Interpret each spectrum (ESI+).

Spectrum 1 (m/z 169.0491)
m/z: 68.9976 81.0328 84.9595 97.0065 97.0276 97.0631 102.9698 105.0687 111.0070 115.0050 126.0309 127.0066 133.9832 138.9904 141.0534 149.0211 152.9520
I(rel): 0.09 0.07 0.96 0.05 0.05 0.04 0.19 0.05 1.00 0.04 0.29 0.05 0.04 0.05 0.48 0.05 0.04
ion: [C3HO2+] [C5H5O+ (loss of C3H4O3)] - - [C5H5O2+ (loss of C3H4O2)] [C6H9O+ (loss of C2O3)] - - [C5H3O3+ (loss of C3H6O)] - - - - - [C7H9O3+ (loss of CO)] - -
What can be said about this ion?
Tentatively 2,6-Dimethoxyquinone, COC1=CC(=O)C=C(OC)C1=O (C8H8O4, [M+H]+). Class: Organooxygen compounds. (p = 0.52). Eluted at 91 s.
Chance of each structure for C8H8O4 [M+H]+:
  2,6-Dimethoxyquinone, COC1=CC(=O)C=C(OC)C1=O 52%
  2,5-Dimethoxy-1,4-benzoquinone, COC1=CC(=O)C(OC)=CC1=O 14%
  3,5-dimethoxycyclohexa-3,5-diene-1,2-dione, COC1=CC(=O)C(=O)C(OC)=C1 6%
  4,5-dimethoxycyclohexa-3,5-diene-1,2-dione, COC1=CC(=O)C(=O)C=C1OC 5%
  2,3-Dimethoxy-1,4-benzoquinone, COC1=C(OC)C(=O)C=CC1=O 3%
  something else 20%

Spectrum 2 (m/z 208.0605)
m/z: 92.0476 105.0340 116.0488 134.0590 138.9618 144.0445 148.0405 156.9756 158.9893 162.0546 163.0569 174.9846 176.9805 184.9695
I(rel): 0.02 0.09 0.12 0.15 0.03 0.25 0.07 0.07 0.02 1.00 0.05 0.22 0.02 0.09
ion: - [C7H5O+] [C8H6N+ (loss of C2H4O4)] [C8H8NO+ (loss of C2H2O3)] - [C9H6NO+ (loss of CH2O2 + H2O)] [C8H6NO2+ (loss of C2H4O2)] - - [C9H8NO2+ (loss of CH2O2)] - - - -
What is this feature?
C10H10NO4+; most likely C10H9NO4 as [M+H]+. No structure assigned. This scan alone may not settle the call. (p = 0.93). Eluted at 95 s.
Chance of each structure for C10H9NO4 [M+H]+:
  2-(7-hydroxy-2-oxo-1,3-dihydroindol-3-yl)acetic acid, O=C(O)CC1C(=O)Nc2c(O)cccc21 12%
  2-(6-hydroxy-2-oxo-1,3-dihydroindol-3-yl)acetic acid, O=C(O)CC1C(=O)Nc2cc(O)ccc21 4%
  2-(5-hydroxy-2-oxo-1,3-dihydroindol-3-yl)acetic acid, O=C(O)CC1C(=O)Nc2ccc(O)cc21 (in silico) 3%
  something else 81%

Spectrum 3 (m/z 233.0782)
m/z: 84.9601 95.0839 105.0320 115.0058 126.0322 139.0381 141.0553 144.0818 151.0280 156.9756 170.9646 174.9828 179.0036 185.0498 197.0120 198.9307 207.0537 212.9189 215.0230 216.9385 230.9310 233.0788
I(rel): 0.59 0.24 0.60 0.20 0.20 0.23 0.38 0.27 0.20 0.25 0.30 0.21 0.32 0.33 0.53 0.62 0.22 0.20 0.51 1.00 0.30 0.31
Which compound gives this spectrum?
Composition C11H14NaO4+; not identified further. Another ion of the same compound would help confirm this. Some main peaks are unassigned, so the spectrum may be mixed. Eluted at 96 s.

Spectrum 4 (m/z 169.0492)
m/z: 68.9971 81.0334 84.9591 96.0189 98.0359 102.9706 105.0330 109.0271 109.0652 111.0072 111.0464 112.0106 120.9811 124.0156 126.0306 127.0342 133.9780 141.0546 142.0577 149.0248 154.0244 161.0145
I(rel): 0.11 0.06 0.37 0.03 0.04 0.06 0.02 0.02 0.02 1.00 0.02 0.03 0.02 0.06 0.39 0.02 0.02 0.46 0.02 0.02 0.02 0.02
ion: [C3HO2+] [C5H5O+ (loss of C3H4O3)] - - - - - - - [C5H3O3+ (loss of C3H6O)] - - - - - - - [C7H9O3+ (loss of CO)] - - - -
Annotation?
Tentatively 2,6-Dimethoxyquinone, COC1=CC(=O)C=C(OC)C1=O (C8H8O4, [M+H]+). (p = 0.60). Eluted at 98 s.
Chance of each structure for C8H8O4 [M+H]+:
  2,6-Dimethoxyquinone, COC1=CC(=O)C=C(OC)C1=O 60%
  2,5-Dimethoxy-1,4-benzoquinone, COC1=CC(=O)C(OC)=CC1=O 14%
  4,5-dimethoxycyclohexa-3,5-diene-1,2-dione, COC1=CC(=O)C(=O)C=C1OC 5%
  3,5-dimethoxycyclohexa-3,5-diene-1,2-dione, COC1=CC(=O)C(=O)C(OC)=C1 4%
  something else 17%

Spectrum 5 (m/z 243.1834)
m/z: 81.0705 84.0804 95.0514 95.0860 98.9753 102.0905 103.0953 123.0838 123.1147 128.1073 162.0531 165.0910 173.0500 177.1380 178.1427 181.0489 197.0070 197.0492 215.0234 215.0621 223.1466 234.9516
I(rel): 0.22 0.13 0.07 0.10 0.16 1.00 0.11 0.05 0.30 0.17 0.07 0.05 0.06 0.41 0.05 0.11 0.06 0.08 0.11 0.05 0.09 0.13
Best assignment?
Fragments with one fitting formula: 84.0804 C5H10N+, 81.0705 C6H9+. Eluted at 101 s.

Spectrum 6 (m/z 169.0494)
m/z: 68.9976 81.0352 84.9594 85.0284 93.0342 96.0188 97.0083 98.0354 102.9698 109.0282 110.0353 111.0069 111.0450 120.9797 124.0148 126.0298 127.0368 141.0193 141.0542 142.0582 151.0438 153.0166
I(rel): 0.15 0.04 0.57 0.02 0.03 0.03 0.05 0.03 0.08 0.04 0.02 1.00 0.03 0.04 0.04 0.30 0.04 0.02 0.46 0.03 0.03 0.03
ion: [C3HO2+] - - - - - - - - - - [C5H3O3+ (loss of C3H6O)] - - - - - - [C7H9O3+ (loss of CO)] - - -
Which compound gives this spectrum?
Tentatively 2,6-Dimethoxyquinone, COC1=CC(=O)C=C(OC)C1=O (C8H8O4, [M+H]+). (p = 0.59). Eluted at 112 s.
Chance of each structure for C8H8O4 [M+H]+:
  2,6-Dimethoxyquinone, COC1=CC(=O)C=C(OC)C1=O 59%
  2,5-Dimethoxy-1,4-benzoquinone, COC1=CC(=O)C(OC)=CC1=O 14%
  4,5-dimethoxycyclohexa-3,5-diene-1,2-dione, COC1=CC(=O)C(=O)C=C1OC 5%
  3,5-dimethoxycyclohexa-3,5-diene-1,2-dione, COC1=CC(=O)C(=O)C(OC)=C1 4%
  something else 18%

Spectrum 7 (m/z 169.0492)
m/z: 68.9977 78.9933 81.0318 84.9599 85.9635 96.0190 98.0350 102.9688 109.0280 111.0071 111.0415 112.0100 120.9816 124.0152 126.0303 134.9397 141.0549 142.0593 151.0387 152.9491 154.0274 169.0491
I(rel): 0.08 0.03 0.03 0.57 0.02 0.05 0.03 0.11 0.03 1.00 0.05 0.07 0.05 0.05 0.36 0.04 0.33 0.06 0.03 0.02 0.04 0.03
ion: [C3HO2+] - - - - - - - - [C5H3O3+ (loss of C3H6O)] - - - - - - [C7H9O3+ (loss of CO)] - - - - [C8H9O4+ precursor]
Identity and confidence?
Tentatively 2,6-Dimethoxyquinone, COC1=CC(=O)C=C(OC)C1=O (C8H8O4, [M+H]+). Class: Organooxygen compounds. (p = 0.59). Eluted at 114 s.
Chance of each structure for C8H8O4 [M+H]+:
  2,6-Dimethoxyquinone, COC1=CC(=O)C=C(OC)C1=O 59%
  2,5-Dimethoxy-1,4-benzoquinone, COC1=CC(=O)C(OC)=CC1=O 14%
  4,5-dimethoxycyclohexa-3,5-diene-1,2-dione, COC1=CC(=O)C(=O)C=C1OC 5%
  3,5-dimethoxycyclohexa-3,5-diene-1,2-dione, COC1=CC(=O)C(=O)C(OC)=C1 4%
  something else 18%

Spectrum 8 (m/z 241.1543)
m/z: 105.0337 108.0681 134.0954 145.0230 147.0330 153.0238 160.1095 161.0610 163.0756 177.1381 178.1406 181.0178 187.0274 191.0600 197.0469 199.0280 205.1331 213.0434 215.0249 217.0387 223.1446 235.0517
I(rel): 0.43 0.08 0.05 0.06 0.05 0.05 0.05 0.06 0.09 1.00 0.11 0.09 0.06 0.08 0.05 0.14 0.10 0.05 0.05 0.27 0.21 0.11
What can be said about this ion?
Precursor loses H2O to 223.1446, CH2O2 + H2O to 177.1381. Tentative formulas, best first: C12H21N2O3+ 0.67. If right, neutral C12H20N2O3, [M+H]+. Assuming C12H21N2O3+: peaks explained: 223.1446 C12H19N2O2+, 205.1331 C12H17N2O+, 177.1381 C11H17N2+, 163.0756 C10H11O2+, 134.0954 C9H12N+, 105.0337 C7H5O+. Eluted at 118 s.

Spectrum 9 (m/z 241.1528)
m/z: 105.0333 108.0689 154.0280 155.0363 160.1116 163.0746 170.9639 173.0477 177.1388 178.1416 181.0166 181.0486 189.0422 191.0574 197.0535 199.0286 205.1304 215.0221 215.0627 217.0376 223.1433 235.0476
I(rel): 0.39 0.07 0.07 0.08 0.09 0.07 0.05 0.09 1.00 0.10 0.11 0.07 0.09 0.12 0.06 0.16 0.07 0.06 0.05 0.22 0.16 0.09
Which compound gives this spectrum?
Precursor loses H2O to 223.1433. Tentative formulas, best first: C12H21N2O3+ 0.30. Eluted at 119 s.

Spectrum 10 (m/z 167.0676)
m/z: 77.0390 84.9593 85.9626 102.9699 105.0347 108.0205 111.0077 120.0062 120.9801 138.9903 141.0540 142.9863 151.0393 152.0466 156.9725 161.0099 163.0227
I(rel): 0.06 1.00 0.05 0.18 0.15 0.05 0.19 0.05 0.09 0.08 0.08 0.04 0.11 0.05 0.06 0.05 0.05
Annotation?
Likely inorganic or metal-containing ion. (p = 0.80). Eluted at 119 s.

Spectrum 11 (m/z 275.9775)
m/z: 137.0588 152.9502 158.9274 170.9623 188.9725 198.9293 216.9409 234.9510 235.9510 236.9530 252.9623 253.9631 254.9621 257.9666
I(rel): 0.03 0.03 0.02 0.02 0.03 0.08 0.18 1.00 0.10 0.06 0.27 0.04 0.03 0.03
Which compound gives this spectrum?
Likely inorganic or metal-containing ion. (p = 0.80). Eluted at 121 s.

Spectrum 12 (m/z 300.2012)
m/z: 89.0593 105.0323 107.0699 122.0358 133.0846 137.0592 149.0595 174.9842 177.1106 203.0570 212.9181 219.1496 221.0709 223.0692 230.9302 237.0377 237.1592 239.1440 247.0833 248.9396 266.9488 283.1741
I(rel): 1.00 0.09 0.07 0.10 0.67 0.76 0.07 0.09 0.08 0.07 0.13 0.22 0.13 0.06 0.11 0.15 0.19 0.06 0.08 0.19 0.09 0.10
ion: [C4H9O2+ from *CCOCCO] [C7H5O+] [C4H11O3+ from *OCCOCCO] - [C6H13O3+ from *CCOCCOCCO] [C8H9O2+] [C9H9O2+] - - - - - - - - - - - - - - [C12H27O7+ (loss of NH3)]
Identity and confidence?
[M+NH4]+ of C12H26O7, probably Hexaethylene glycol, OCCOCCOCCOCCOCCOCCO. This scan alone may not settle the call. (p = 0.79). Eluted at 122 s.
Chance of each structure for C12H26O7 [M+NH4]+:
  Hexaethylene glycol, OCCOCCOCCOCCOCCOCCO 79%
  something else 21%

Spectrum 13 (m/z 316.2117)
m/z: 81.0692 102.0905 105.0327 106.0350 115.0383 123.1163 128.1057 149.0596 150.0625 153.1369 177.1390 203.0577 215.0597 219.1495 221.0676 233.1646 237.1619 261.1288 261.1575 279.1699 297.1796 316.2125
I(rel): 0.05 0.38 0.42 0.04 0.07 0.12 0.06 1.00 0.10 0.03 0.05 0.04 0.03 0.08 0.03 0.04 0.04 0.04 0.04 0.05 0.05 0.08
ion: [C6H9+] - [C7H5O+] - [C5H7O3+] [C9H15+] - [C9H9O2+] - - - - - - - - - - - - - [C16H30NO5+ precursor]
Which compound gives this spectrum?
Ion formula probably C16H30NO5+. (p = 0.66). Eluted at 125 s.

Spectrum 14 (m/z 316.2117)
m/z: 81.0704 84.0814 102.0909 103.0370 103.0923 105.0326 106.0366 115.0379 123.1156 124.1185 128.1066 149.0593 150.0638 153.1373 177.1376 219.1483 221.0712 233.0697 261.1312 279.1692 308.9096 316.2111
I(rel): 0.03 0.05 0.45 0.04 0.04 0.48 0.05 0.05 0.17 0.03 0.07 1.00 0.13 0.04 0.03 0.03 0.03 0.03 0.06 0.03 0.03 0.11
ion: - - - - - [C7H5O+] - [C5H7O3+] [C9H15+] - - [C9H9O2+] - - - - - - - - - [C16H30NO5+ precursor]
What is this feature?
Ion formula probably C16H30NO5+. (p = 0.66). Eluted at 127 s.

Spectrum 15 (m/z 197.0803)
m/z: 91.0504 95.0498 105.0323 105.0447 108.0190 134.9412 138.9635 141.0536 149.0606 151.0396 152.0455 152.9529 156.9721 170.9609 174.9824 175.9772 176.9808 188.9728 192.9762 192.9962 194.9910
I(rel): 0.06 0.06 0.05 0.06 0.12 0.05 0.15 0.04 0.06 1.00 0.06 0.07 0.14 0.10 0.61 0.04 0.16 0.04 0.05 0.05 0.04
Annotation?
Ion formula probably C10H13O4+. Some main peaks are unassigned, so the spectrum may be mixed. Eluted at 129 s.

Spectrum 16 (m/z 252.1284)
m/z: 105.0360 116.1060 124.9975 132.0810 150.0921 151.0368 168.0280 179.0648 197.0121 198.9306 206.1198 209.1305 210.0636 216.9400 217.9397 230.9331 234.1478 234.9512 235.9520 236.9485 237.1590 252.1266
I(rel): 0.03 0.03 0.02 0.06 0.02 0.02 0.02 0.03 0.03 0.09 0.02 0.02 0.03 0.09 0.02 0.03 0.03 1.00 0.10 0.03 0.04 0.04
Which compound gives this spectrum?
Likely inorganic or metal-containing ion. (p = 0.80). Eluted at 134 s.

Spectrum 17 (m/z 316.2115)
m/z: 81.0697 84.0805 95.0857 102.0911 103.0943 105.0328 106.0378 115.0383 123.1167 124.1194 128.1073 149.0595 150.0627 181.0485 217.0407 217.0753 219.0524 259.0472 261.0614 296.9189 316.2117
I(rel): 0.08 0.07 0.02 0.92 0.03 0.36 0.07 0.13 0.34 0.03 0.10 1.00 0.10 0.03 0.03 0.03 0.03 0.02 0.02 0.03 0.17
ion: [C6H9+] [C5H10N+] - [C5H12NO+] - [C7H5O+] - [C5H7O3+] [C9H15+] - [C7H14NO+] [C9H9O2+] - - - - - - - - [C16H30NO5+ precursor]
Best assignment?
C16H30NO5+; most likely C16H29NO5 as [M+H]+. No structure assigned. (p = 0.88). Eluted at 135 s.
Chance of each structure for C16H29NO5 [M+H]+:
  COC(=O)CCC(=O)OCCN1C(C)(C)CC(O)CC1(C)C 21%
  COC(=O)CCC(=O)OC1CC(C)(C)N(CCO)C(C)(C)C1 (in silico) 6%
  something else 73%

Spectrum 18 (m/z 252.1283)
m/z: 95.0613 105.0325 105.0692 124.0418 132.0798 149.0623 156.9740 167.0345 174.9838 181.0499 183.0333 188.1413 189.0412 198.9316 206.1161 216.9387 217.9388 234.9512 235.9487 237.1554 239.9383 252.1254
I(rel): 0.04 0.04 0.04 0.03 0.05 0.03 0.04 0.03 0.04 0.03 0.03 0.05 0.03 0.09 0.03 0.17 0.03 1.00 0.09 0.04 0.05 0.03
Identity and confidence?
Likely inorganic or metal-containing ion. (p = 0.80). Eluted at 136 s.

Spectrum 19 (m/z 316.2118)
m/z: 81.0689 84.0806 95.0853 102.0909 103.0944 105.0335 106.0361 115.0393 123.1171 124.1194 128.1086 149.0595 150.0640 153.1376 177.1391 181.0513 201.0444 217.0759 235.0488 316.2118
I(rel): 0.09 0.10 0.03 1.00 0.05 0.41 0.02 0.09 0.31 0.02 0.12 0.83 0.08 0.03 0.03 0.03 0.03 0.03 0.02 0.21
ion: [C6H9+] [C5H10N+] - [C5H12NO+] - [C7H5O+] - [C5H7O3+] [C9H15+] - [C7H14NO+] [C9H9O2+] - - - - - - - [C16H30NO5+ precursor]
Which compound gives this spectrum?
C16H30NO5+; most likely C16H29NO5 as [M+H]+. No structure assigned. (p = 0.88). Eluted at 137 s.
Chance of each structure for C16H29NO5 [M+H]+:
  COC(=O)CCC(=O)OCCN1C(C)(C)CC(O)CC1(C)C 21%
  COC(=O)CCC(=O)OC1CC(C)(C)N(CCO)C(C)(C)C1 (in silico) 6%
  something else 73%

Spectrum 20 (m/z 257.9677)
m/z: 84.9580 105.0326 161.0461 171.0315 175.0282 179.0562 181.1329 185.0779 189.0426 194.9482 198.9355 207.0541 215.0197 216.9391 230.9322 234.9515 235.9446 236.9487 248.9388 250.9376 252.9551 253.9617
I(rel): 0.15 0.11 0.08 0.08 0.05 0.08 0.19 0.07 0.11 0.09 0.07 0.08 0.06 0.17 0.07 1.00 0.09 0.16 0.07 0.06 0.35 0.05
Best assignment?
Likely inorganic or metal-containing ion. (p = 0.80). Eluted at 137 s.

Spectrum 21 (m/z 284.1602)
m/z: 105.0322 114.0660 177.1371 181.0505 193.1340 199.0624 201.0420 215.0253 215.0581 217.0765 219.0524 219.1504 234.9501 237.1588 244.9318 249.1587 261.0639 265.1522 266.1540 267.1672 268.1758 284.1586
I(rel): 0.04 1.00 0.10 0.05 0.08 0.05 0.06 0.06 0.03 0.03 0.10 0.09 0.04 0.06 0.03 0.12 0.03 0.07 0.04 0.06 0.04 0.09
ion: - [C4H8N3O+] [C11H17N2+] [C9H9O4+] [C11H17N2O+ (loss of C2H5NO3)] - - - - - - - - - - - - - - - - [C13H22N3O4+ precursor]
What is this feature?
Ion formula probably C13H22N3O4+. Another ion of the same compound would help confirm this. (p = 0.64). Eluted at 142 s.

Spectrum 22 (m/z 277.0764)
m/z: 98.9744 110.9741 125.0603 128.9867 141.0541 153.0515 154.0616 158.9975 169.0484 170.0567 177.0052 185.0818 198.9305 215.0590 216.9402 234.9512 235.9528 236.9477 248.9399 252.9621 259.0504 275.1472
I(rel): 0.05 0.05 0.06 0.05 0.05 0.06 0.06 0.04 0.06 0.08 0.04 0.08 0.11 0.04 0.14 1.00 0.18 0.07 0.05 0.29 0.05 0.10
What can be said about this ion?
Ion formula probably C12H13N4O2S+. This scan alone may not settle the call. Some main peaks are unassigned, so the spectrum may be mixed. Eluted at 145 s.

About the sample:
Source: Homo sapiens
Mass spectrometer: impact
Method: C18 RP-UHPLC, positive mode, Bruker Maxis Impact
Material: Urine
Data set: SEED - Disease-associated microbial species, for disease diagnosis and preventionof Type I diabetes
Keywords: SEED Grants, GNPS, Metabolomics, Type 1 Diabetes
